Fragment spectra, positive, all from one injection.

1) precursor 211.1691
109.1014  1000 C8H13+ (loss of C5H10O2); 135.1167  902 C10H15+ (loss of C3H8O2); 167.0701  420; 175.1479  309 C13H19+ (loss of 2 H2O); 95.0859  298 C7H11+ (loss of C6H12O2); 193.1585  275 C13H21O+ (loss of H2O); 119.0856  252; 133.1011  218 C10H13+ (loss of C3H10O2); 107.0858  208 C8H11+ (loss of C5H12O2); 137.0959  208 C9H13O+ (loss of C4H10O);
151.1479  159 C11H19+ (loss of C2H4O2); 123.0805  150 C8H11O+ (loss of C5H12O); 81.0704  137 C6H9+ (loss of C7H14O2); 109.0650  130 C7H9O+ (loss of C6H14O)
What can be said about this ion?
Likely formula C13H22O2 ([M+H]+, ion C13H23O2+). Retention 2.7 min.

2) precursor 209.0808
177.0545  1000 C10H9O3+ (loss of CH4O); 209.0806  799 precursor; 109.1014  683 C8H13+ (loss of C3O4); 135.1168  627; 191.0701  515 C11H11O3+ (loss of H2O); 149.0596  459 C9H9O2+ (loss of C2H4O2); 133.1012  347; 145.0283  332 C9H5O2+ (loss of C2H8O2); 121.0649  308 C8H9O+ (loss of C3H4O3); 167.0701  279 C9H11O3+ (loss of C2H2O);
137.0960  271 C9H13O+ (loss of C2O3); 175.1480  232; 119.0857  212 C9H11+ (loss of C2H2O4); 95.0859  209 C7H11+ (loss of C4H2O4)
Best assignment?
[M+H]+ of C11H12O4; best candidate, uncertain: Sinapaldehyde, COc1cc(C=CC=O)cc(OC)c1O. Retention 2.8 min.
Candidates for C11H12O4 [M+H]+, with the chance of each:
- Sinapaldehyde, COc1cc(C=CC=O)cc(OC)c1O: 0.53
- something else: 0.47

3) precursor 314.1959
99.0444  1000 C5H7O2+; 183.1015  990 C10H15O3+ (loss of C6H13NO2); 314.1962  821 precursor; 125.0599  421 C7H9O2+ (loss of C9H19NO3); 138.0914  406 C8H12NO+ (loss of C8H16O4); 123.1169  385 C9H15+ (loss of C7H13NO5); 109.0652  382 C7H9O+; 95.0495  331 C6H7O+; 123.0807  320 C8H11O+ (loss of C8H17NO4); 165.0910  300 C10H13O2+ (loss of C6H15NO3);
95.0859  294 C7H11+; 269.1376  289 C14H21O5+ (loss of C2H7N); 149.0597  282 C9H9O2+ (loss of C7H19NO3); 209.1168  261 C12H17O3+ (loss of C4H11NO2)
What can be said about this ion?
Tentative composition C16H28NO5+. Retention 2.8 min.

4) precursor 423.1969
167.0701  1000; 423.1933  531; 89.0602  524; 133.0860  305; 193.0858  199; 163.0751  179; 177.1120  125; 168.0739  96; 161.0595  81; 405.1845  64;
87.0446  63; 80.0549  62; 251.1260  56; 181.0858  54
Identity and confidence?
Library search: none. Ranked ion formulas (unconfirmed): C17H31N2O10+ (86% of fragment height). The first would be C17H30N2O10 as [M+H]+. Under C17H31N2O10+: fragment formulas: 193.0858 C11H13O3+, 181.0858 C10H13O3+, 177.1120 C8H17O4+, 167.0701 C9H11O3+, 163.0751 C10H11O2+, 161.0595 C10H9O2+, 133.0860 C6H13O3+, 89.0602 C4H9O2+, 87.0446 C4H7O2+. Retention 2.8 min.

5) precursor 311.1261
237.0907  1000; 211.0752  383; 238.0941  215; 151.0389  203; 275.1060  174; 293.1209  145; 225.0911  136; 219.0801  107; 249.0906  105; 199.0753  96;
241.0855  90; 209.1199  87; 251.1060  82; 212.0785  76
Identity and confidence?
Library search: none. Ranked ion formulas (unconfirmed): C19H19O4+ (77% of fragment height). Mass differences fit 2 H2O to 275.1060. Retention 2.8 min.

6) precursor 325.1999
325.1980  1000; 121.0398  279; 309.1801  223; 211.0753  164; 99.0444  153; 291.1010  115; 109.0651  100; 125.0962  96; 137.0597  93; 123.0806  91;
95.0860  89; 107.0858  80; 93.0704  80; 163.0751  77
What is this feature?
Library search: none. Formula: undetermined. By mass alone: 125.0962 C8H13O+, 123.0806 C8H11O+, 109.0651 C7H9O+, 107.0858 C8H11+, 99.0444 C5H7O2+, 95.0860 C7H11+, 93.0704 C7H9+. Retention 2.8 min.

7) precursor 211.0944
211.0940  1000 precursor; 109.1014  672 C8H13+ (loss of CH3NaO4); 135.1168  581; 179.0702  360; 153.0909  352 C9H13O2+ (loss of H3NaO2); 167.0702  330; 95.0860  271 C7H11+ (loss of C2H5NaO4); 133.1012  237; 99.0444  234 C5H7O2+ (loss of C4H9NaO2); 107.0858  232 C8H11+ (loss of CH5NaO4);
175.1479  219; 109.0651  210 C7H9O+ (loss of C2H7NaO3); 119.0857  196 C9H11+ (loss of H5NaO4); 81.0704  188 C6H9+ (loss of C3H7NaO4)
What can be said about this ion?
Likely formula C9H16O4 ([M+Na]+, ion C9H16NaO4+). A better scan would help confirm this. Retention 2.8 min.
Candidates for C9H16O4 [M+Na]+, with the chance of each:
- Azelaic acid, O=C(O)CCCCCCCC(=O)O: 0.09
- 4,6-dihydroxy-3,5,7-trimethyloxepan-2-one, CC1OC(=O)C(C)C(O)C(C)C1O: 0.03
- something else: 0.88

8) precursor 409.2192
409.2195  1000 precursor; 391.2090  103 C20H32NaO6+ (loss of H2O); 125.0962  39 C8H13O+; 99.0444  34 C5H7O2+; 392.2126  31; 95.0496  31 C6H7O+; 109.0649  29 C7H9O+; 123.0805  28 C8H11O+; 107.0858  26 C8H11+; 119.0859  22 C9H11+;
89.0604  19 C4H9O2+; 135.0805  18 C9H11O+; 103.0392  18 C4H7O3+; 95.0859  18 C7H11+
What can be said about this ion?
Likely formula C20H34O7 ([M+Na]+, ion C20H34NaO7+). Retention 2.8 min.

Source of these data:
Organism or sample type: Homo sapiens
Mass spectrometer: Q Exactive
Preparation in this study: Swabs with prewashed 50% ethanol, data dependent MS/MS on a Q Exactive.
Extract: 50% ethanol swab
Material: skin or object surface swab
Project: MS Group 4 Person 4.1 through 4.4
